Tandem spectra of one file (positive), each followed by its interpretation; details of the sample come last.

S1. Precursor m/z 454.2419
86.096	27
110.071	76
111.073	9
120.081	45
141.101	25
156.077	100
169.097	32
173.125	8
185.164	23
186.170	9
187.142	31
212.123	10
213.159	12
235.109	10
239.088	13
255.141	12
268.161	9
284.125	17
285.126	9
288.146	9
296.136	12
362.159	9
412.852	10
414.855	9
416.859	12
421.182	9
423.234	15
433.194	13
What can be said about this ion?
Small ions: 120.081 C8H10N+, 110.071 C5H8N3+, 86.096 C5H12N+. Elutes at 3.1 min.

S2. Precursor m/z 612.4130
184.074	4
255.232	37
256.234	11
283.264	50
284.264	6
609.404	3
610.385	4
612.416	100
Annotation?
Candidate ion formulas, none certain: C33H58NO9+ 0.10. Elutes at 8.3 min.

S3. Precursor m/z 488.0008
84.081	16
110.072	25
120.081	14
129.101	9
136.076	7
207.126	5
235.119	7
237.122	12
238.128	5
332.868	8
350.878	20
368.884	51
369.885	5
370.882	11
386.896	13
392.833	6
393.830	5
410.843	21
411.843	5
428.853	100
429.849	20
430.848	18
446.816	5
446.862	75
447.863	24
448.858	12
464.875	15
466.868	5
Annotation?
Reads as inorganic or metal-containing ion. Estimated probability 0.65. Elutes at 3.1 min.

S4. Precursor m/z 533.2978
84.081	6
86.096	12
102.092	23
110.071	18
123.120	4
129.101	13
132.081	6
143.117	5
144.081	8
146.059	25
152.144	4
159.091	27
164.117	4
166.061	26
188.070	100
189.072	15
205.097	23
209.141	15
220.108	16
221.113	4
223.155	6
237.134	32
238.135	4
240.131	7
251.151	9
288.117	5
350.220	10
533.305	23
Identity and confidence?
Small ions: 159.091 C10H11N2+, 144.081 C10H10N+, 132.081 C9H10N+, 102.092 C5H12NO+, 86.096 C5H12N+, 84.081 C5H10N+. Elutes at 3.6 min.

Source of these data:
Organism or sample type: Mus musculus
Acquired on: impact
Preparation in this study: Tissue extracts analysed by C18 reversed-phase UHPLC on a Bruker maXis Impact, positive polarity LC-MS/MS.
Method: C18 RP-UHPLC positive maXis Impact
Material: uterus
Treatment: Candida colonization
Keywords: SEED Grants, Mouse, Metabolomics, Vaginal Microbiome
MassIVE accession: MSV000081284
